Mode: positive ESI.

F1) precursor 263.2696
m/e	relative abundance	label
123.1213	12
132.1375	1000	C7H18NO+
167.1081	12
203.0927	15
205.2017	22
217.2062	19
221.0937	16
227.2393	13
235.2323	10
245.1573	200
246.0753	16
What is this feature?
Tentative composition C14H35N2O2+. A better scan would help confirm this. Confidence 0.73. tR 906 s.

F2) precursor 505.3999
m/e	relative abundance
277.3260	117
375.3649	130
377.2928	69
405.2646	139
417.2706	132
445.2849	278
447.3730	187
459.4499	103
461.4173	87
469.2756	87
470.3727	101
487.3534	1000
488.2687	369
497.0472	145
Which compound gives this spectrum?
Tentative composition C30H53N2O4+. A better scan would help confirm this. tR 908 s.

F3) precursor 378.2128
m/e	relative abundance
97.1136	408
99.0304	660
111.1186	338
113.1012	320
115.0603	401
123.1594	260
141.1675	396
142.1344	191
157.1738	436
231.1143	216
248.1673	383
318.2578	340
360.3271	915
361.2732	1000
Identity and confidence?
Small ions: 142.1344 C7H16N3+. No confident formula. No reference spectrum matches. tR 913 s.

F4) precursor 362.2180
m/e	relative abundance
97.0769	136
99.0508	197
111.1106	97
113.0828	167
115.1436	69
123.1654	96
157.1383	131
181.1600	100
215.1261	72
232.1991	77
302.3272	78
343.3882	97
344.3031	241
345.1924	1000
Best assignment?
Losses from the precursor: NH3 to 345.1924. No confident formula. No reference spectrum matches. tR 915 s.

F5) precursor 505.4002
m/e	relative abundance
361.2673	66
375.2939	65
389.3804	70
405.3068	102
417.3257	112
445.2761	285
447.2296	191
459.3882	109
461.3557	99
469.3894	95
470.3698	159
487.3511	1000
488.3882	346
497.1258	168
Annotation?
Tentative composition C30H53N2O4+. A better scan would help confirm this. tR 917 s.

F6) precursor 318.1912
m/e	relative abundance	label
95.0853	68	C7H11+
97.0646	458	C6H9O+
99.0439	1000	C5H7O2+
101.0597	155	C5H9O2+
109.0648	68	C7H9O+
111.0439	49	C6H7O2+
111.0809	57	C7H11O+
113.0596	102	C6H9O2+
115.0753	309	C6H11O2+
123.0807	88	C8H11O+
125.0601	50	C7H9O2+
141.0905	77	C8H13O2+
145.0504	57	C6H9O4+
157.0861	490	C8H13O3+
Annotation?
Likely formula C15H24O6 ([M+NH4]+, ion C15H28NO6+). Confidence 0.87. tR 917 s.
Chance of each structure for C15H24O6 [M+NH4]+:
  0.11 CC=COC1C(C2COC(C)(C)O2)OC2OC(C)(C)OC21
  0.89 other

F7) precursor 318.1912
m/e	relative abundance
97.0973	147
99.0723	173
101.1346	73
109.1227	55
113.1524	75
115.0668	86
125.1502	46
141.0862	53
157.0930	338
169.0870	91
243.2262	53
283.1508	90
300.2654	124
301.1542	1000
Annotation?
Composition C15H28NO6+; not identified further. A better scan would help confirm this. tR 918 s.

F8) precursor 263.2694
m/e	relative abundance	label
104.9923	82
121.1013	18
123.0805	26
123.1169	18
132.1384	1000	C7H18NO+
137.0966	17
146.1541	23
205.0852	18
217.1218	23
217.1594	22
245.1171	24
245.1532	44
245.1906	18
245.2264	25
Annotation?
Tentative composition C14H35N2O2+. Confidence 0.74. tR 918 s.

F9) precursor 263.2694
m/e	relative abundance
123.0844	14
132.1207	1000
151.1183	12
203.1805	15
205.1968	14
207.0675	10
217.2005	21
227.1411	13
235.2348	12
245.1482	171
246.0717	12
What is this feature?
Tentative composition C14H35N2O2+. A better scan would help confirm this. Much of the strong signal is not assigned to this ion. tR 919 s.

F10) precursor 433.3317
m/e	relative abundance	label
97.0640	38
98.9840	232
109.1013	50	C8H13+
121.1020	45	C9H13+
133.0862	68
137.0958	41	C9H13O+
143.8508	31
149.0235	1000	C8H5O3+
199.9510	34
231.1355	34
239.8952	34
245.9953	32
313.3000	45
343.8607	45
Which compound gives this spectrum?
Likely formula C27H44O4 ([M+H]+, ion C27H45O4+). A better scan would help confirm this. Confidence 0.72. tR 920 s.

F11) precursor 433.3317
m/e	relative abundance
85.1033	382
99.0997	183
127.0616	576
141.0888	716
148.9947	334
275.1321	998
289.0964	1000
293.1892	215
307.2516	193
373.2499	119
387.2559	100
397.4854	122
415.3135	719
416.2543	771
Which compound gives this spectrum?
Tentative composition C27H45O4+. A better scan would help confirm this. Much of the strong signal is not assigned to this ion. tR 921 s.

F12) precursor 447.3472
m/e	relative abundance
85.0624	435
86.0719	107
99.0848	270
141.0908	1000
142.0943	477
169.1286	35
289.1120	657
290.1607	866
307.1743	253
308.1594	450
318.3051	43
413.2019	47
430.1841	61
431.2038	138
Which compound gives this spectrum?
Tentative composition C28H47O4+. A better scan would help confirm this. Much of the strong signal is not assigned to this ion. tR 925 s.

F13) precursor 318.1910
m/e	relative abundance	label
97.0647	406	C6H9O+
99.0440	1000	C5H7O2+
101.0598	138	C5H9O2+
109.0646	59	C7H9O+
111.0437	55	C6H7O2+
111.0805	59	C7H11O+
113.0596	123	C6H9O2+
115.0756	344	C6H11O2+
123.0806	65	C8H11O+
125.0596	61	C7H9O2+
141.0908	69	C8H13O2+
145.0499	56	C6H9O4+
157.0861	429	C8H13O3+
169.0856	54	C9H13O3+
Best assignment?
Likely formula C15H24O6 ([M+NH4]+, ion C15H28NO6+). Confidence 0.87. tR 929 s.
Chance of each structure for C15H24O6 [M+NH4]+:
  0.11 CC=COC1C(C2COC(C)(C)O2)OC2OC(C)(C)OC21
  0.89 other

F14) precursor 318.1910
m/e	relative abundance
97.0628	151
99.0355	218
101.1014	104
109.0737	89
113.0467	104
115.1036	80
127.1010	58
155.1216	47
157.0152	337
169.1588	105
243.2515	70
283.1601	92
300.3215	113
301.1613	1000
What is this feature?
Tentative composition C15H28NO6+. A better scan would help confirm this. tR 930 s.

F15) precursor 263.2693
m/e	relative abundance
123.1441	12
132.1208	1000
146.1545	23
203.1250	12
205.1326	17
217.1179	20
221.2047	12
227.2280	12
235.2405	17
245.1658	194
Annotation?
Tentative composition C14H35N2O2+. A better scan would help confirm this. Much of the strong signal is not assigned to this ion. tR 931 s.

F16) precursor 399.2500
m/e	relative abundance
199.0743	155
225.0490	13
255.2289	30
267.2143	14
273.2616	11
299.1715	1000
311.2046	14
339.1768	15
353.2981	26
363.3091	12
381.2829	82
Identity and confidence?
Composition C18H40O7P+; not identified further. A better scan would help confirm this. Much of the strong signal is not assigned to this ion. tR 933 s.

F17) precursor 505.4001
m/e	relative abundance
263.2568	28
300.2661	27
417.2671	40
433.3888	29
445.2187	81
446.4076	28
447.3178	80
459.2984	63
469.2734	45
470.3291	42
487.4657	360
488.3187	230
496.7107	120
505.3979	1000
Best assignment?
Tentative composition C30H53N2O4+. A better scan would help confirm this. tR 938 s.

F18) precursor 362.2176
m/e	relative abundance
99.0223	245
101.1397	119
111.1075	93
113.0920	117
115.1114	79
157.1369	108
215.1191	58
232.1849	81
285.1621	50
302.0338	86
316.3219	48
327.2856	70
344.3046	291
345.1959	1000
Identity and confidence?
Tentative composition C17H32NO7+. A better scan would help confirm this. tR 941 s.

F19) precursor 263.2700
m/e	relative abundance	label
104.9923	97
123.0805	25
132.1385	1000	C7H18NO+
137.0961	19
146.1542	21
175.1119	13
203.1074	22
217.1227	14
217.1587	15
221.1171	13
245.1175	21
245.1537	47
245.1904	16
245.2271	26
Identity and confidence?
Tentative composition C14H35N2O2+. Confidence 0.74. tR 941 s.

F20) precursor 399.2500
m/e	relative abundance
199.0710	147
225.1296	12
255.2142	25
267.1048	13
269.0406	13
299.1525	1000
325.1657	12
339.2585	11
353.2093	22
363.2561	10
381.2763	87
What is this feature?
Composition C18H40O7P+; not identified further. A better scan would help confirm this. Much of the strong signal is not assigned to this ion. tR 947 s.

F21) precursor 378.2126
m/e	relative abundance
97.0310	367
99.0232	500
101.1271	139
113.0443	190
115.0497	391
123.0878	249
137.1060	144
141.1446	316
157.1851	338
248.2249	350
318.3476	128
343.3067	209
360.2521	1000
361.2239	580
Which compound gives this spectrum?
No confident formula. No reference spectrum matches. tR 950 s.

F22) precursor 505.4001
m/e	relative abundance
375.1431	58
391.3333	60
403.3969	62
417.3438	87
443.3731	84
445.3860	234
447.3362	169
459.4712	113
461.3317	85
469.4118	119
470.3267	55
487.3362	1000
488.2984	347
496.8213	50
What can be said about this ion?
Tentative composition C30H53N2O4+. A better scan would help confirm this. tR 950 s.

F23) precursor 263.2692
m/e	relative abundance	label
95.0854	13
104.9923	86
109.1012	18
123.0807	24
132.1384	1000	C7H18NO+
137.0961	24
146.1542	20
203.1070	22
217.1589	19
227.1433	13
245.1181	23
245.1538	39
245.1897	17
245.2270	23
Best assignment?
Tentative composition C14H35N2O2+. Confidence 0.74. tR 954 s.

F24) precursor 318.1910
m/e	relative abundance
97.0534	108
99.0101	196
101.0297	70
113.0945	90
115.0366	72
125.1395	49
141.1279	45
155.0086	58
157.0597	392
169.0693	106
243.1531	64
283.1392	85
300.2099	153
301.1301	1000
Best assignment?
Composition C15H28NO6+; not identified further. A better scan would help confirm this. Much of the strong signal is not assigned to this ion. tR 956 s.

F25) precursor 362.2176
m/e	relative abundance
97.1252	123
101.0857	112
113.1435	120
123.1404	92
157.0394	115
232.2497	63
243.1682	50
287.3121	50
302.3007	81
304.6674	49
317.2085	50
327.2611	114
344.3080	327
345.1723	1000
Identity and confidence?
Composition C17H32NO7+; not identified further. A better scan would help confirm this. tR 963 s.

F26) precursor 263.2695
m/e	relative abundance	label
95.0853	16
104.9924	84
109.1013	21
121.1011	17
123.0806	27
132.1385	1000	C7H18NO+
135.1171	16
137.0960	19
146.1541	20
203.1068	19
217.1593	27
245.1182	21
245.1541	47
245.2269	26
Best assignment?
Tentative composition C14H35N2O2+. Confidence 0.74. tR 964 s.

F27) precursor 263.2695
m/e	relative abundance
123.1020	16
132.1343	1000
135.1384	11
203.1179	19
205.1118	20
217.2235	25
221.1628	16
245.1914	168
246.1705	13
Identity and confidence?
Tentative composition C14H35N2O2+. A better scan would help confirm this. Much of the strong signal is not assigned to this ion. tR 965 s.

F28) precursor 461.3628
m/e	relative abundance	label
99.0426	27
123.0800	23
149.0235	1000	C8H5O3+
161.0730	27
167.0327	34
181.0848	34
183.0648	31
195.0707	21
255.1202	47
305.6814	30
375.4495	28
461.3578	146	C29H49O4+ (precursor)
What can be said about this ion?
Likely formula C29H48O4 ([M+H]+, ion C29H49O4+). Likely class: Benzene and substituted derivatives. A better scan would help confirm this. Confidence 0.86. tR 967 s.
Chance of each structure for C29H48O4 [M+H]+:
  0.13 1-O-decyl 2-O-undecyl benzene-1,2-dicarboxylate, CCCCCCCCCCCOC(=O)c1ccccc1C(=O)OCCCCCCCCCC
  0.08 2-henicosoxycarbonylbenzoic acid, CCCCCCCCCCCCCCCCCCCCCOC(=O)c1ccccc1C(=O)O
  0.79 other

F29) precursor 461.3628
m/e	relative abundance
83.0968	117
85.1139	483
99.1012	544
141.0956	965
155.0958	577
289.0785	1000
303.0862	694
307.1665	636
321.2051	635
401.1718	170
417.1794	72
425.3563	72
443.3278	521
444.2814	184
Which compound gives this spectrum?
Tentative composition C29H49O4+. A better scan would help confirm this. Much of the strong signal is not assigned to this ion. tR 968 s.

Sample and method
Mass spectrometer: LTQ Velos ETD
This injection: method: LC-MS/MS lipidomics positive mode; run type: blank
Dataset: Undiagnosed Disease Network Study Results, Plasma lipidomics and metabolomics
Accession: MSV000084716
